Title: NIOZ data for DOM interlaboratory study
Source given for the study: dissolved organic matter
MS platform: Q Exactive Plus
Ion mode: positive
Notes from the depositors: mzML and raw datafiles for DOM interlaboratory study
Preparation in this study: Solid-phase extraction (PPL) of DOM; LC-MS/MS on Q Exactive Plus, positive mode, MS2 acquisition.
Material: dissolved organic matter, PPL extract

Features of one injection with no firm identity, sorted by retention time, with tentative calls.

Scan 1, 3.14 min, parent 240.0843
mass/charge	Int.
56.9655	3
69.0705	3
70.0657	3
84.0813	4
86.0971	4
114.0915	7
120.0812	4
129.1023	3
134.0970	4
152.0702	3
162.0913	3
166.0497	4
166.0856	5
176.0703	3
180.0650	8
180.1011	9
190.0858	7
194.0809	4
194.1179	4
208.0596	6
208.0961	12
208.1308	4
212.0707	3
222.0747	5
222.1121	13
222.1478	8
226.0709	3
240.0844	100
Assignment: Losses from the precursor: H2O to 222.0747, CH4O to 208.0596. Ion formula C9H15NNaO5+; adduct and structure open. Another ion of the same compound would help confirm this.

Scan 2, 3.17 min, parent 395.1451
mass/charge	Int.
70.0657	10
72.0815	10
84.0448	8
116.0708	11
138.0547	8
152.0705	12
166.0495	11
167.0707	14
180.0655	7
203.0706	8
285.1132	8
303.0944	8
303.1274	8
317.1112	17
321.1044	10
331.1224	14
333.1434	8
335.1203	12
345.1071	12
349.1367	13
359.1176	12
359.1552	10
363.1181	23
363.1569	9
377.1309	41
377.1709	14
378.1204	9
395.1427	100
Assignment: Losses from the precursor: NH3 to 378.1204. Fragments with one fitting formula: 116.0708 C5H10NO2+, 84.0448 C4H6NO+, 72.0815 C4H10N+, 70.0657 C4H8N+. Often a marker: 84.0448 (glutamate or glutamine fragment), 70.0657 (proline immonium); isomers are possible. No confident formula. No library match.

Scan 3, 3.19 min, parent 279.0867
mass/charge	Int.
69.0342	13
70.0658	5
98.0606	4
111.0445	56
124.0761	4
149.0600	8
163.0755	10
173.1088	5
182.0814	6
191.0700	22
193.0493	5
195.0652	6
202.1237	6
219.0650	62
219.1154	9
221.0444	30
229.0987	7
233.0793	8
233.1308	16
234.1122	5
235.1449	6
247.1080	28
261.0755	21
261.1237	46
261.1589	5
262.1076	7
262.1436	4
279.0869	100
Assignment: Losses from the precursor: C2H4O2 to 219.0650. Ion formula C14H15O6+; adduct and structure open. A better scan would help confirm this. Confidence 0.95.

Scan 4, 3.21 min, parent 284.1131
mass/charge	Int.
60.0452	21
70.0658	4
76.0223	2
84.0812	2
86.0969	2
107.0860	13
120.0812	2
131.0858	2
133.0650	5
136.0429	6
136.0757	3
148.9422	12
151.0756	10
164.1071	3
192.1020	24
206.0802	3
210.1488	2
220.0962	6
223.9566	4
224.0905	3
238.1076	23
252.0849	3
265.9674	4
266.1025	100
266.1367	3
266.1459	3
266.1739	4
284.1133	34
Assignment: Losses from the precursor: H2O to 266.1025, CH2O2 to 238.1076. Main product ions: 266.1025 C13H16NO5+, 238.1076 C12H16NO4+, 192.1020 C11H14NO2+, 60.0452 C2H6NO+. Likely formula C13H17NO6 ([M+H]+, ion C13H18NO6+). Confidence 0.87.

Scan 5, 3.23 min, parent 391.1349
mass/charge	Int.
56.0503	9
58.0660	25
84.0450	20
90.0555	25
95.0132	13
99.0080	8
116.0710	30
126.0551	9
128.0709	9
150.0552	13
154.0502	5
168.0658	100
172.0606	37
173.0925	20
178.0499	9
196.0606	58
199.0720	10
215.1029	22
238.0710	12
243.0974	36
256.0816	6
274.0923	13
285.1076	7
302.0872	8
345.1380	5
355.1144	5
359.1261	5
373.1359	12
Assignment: Losses from the precursor: C6H8O6 to 215.1029. Peaks explained: 243.0974 C10H15N2O5+, 196.0606 C9H10NO4+, 172.0606 C7H10NO4+, 168.0658 C8H10NO3+, 116.0710 C5H10NO2+, 90.0555 C3H8NO2+. Ion formula probably C15H23N2O10+. Confidence 0.73.

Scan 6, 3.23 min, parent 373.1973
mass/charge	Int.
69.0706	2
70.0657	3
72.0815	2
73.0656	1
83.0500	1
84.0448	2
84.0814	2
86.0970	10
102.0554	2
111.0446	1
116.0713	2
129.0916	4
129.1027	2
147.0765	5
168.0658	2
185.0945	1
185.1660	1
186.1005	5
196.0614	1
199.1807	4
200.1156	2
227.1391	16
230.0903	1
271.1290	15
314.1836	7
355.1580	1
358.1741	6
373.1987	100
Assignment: Losses from the precursor: C6H10O4 to 227.1391. Fragments with one fitting formula: 168.0658 C8H10NO3+, 147.0765 C5H11N2O3+, 129.0916 C7H13O2+, 86.0970 C5H12N+, 84.0814 C5H10N+, 84.0448 C4H6NO+, 72.0815 C4H10N+, 70.0657 C4H8N+. Often a marker: 86.0970 (leucine or isoleucine immonium), 84.0814 (lysine or pipecolate immonium), 70.0657 (proline immonium); isomers are possible. Tentative formulas, best first: C17H29N2O7+ 0.46. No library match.

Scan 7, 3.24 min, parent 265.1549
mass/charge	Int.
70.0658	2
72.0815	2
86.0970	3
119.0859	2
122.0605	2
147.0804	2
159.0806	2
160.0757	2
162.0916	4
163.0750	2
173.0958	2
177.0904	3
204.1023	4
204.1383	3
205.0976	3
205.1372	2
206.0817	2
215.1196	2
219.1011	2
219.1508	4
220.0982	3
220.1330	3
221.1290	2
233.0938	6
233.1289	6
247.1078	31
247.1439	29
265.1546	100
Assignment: Losses from the precursor: H2O to 247.1439, CH4O to 233.1289, CH3NO to 220.1330, CH2O2 to 219.1508. Assigned ions: 247.1439 C14H19N2O2+, 233.1289 C13H17N2O2+. Ion formula C14H21N2O3+; adduct and structure open. Confidence 0.99.

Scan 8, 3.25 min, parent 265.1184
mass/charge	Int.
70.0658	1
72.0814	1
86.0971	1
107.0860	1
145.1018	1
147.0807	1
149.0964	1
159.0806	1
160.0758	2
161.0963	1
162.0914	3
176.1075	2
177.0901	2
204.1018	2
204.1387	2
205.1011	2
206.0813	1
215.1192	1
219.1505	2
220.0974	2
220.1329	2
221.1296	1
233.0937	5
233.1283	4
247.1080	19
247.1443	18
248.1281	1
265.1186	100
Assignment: Losses from the precursor: H2O to 247.1080, CH4O to 233.0937, CH3NO to 220.0974. Assigned ions: 247.1080 C13H15N2O3+, 233.0937 C12H13N2O3+. Ion formula C13H17N2O4+; adduct and structure open.

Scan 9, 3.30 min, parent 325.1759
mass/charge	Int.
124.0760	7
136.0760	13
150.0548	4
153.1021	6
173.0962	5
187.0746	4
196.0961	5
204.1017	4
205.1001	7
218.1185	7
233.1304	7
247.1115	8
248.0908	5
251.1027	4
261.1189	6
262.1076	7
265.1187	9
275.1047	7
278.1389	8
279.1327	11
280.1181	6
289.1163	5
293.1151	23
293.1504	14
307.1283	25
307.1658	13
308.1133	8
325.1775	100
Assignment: Losses from the precursor: H2O to 307.1658, CH4O to 293.1504, C2H7N to 280.1181. Ion formula probably C16H25N2O5+. A better scan would help confirm this. Confidence 0.81.

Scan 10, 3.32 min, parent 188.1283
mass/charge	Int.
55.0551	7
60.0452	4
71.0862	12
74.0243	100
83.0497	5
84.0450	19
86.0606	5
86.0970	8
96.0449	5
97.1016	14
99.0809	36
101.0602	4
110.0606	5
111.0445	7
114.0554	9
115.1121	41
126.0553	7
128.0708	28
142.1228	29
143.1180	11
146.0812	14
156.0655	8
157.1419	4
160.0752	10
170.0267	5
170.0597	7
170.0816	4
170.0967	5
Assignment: Losses from the precursor: C3H6 to 146.0812, CH2O2 to 142.1228. [M+H]+ of C9H17NO3; best candidate, uncertain: 2-amino-4-oxononanoic acid, CCCCCC(=O)CC(N)C(=O)O. A better scan would help confirm this. Confidence 0.65.
Ranked candidates for C9H17NO3 [M+H]+: 2-amino-4-oxononanoic acid, CCCCCC(=O)CC(N)C(=O)O 0.65; something else 0.35

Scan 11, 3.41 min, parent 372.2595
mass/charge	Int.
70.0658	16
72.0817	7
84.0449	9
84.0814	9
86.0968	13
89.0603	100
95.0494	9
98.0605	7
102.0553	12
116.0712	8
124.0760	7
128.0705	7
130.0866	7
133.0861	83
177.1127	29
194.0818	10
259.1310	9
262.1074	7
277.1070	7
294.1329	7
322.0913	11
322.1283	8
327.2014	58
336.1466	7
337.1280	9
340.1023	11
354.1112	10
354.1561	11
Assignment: Losses from the precursor: C2H7N to 327.2014. Likely formula C16H34O8 ([M+NH4]+, ion C16H38NO8+). A better scan would help confirm this. Confidence 0.89.
Ranked candidates for C16H34O8 [M+NH4]+: CCOCCOCCOCCOCCOCCOCCOCCO 0.16; something else 0.84

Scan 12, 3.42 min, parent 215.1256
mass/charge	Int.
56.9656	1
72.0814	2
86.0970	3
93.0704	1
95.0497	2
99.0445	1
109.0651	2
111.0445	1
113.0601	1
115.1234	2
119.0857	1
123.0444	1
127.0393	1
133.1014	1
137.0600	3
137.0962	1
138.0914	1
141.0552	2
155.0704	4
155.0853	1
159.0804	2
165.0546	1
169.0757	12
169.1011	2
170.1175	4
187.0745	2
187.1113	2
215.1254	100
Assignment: Fragments with one fitting formula: 155.0704 C8H11O3+, 141.0552 C7H9O3+, 138.0914 C8H12NO+, 86.0970 C5H12N+, 72.0814 C4H10N+. Often a marker: 86.0970 (leucine or isoleucine immonium); isomers are possible. No confident formula. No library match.

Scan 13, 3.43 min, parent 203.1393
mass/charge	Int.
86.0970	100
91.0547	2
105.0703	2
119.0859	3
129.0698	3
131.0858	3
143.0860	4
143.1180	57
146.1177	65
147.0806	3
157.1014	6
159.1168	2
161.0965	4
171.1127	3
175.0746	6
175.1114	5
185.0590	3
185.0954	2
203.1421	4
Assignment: Losses from the precursor: C2H4O2 to 143.1180. Main product ions: 146.1177 C7H16NO2+, 143.1180 C7H15N2O+, 86.0970 C5H12N+. [M+H]+ of C9H18N2O3; a weak lead is methyl (2S)-2-[(2-aminoacetyl)amino]-4-methylpentanoate, COC(=O)C(CC(C)C)NC(=O)CN or something close to it. Class: Carboxylic acids and derivatives. Confidence 0.64.
Ranked candidates for C9H18N2O3 [M+H]+: methyl (2S)-2-[(2-aminoacetyl)amino]-4-methylpentanoate, COC(=O)C(CC(C)C)NC(=O)CN 0.64; methyl (2S,3S)-2-[(2-aminoacetyl)amino]-3-methylpentanoate, CCC(C)C(NC(=O)CN)C(=O)OC 0.03; something else 0.33

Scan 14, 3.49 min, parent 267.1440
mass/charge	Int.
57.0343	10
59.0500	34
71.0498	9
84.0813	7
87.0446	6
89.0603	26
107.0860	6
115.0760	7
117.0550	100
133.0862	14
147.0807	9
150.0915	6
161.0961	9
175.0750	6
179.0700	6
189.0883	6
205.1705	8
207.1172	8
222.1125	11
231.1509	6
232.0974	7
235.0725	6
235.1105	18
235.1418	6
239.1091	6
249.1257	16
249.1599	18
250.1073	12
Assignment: Fragments with one fitting formula: 150.0915 C9H12NO+, 133.0862 C6H13O3+, 117.0550 C5H9O3+, 115.0760 C6H11O2+, 89.0603 C4H9O2+, 87.0446 C4H7O2+, 84.0813 C5H10N+, 71.0498 C4H7O+. Often a marker: 89.0603 (polyethylene glycol unit); isomers are possible. No confident formula. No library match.

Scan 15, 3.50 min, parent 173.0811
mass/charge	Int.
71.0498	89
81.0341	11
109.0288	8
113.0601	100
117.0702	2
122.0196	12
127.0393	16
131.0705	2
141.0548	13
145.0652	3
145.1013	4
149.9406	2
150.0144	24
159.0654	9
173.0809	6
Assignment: Losses from the precursor: CH4O to 141.0548, C2H6O to 127.0393, C2H4O2 to 113.0601. Fragment formulas: 113.0601 C6H9O2+, 71.0498 C4H7O+. Likely formula C8H12O4 ([M+H]+, ion C8H13O4+). Confidence 0.81.
Ranked candidates for C8H12O4 [M+H]+: dimethyl (E)-hex-3-enedioate, COC(=O)CC=CCC(=O)OC 0.14; dimethyl 2-prop-1-enylpropanedioate, CC=CC(C(=O)OC)C(=O)OC 0.07; something else 0.79
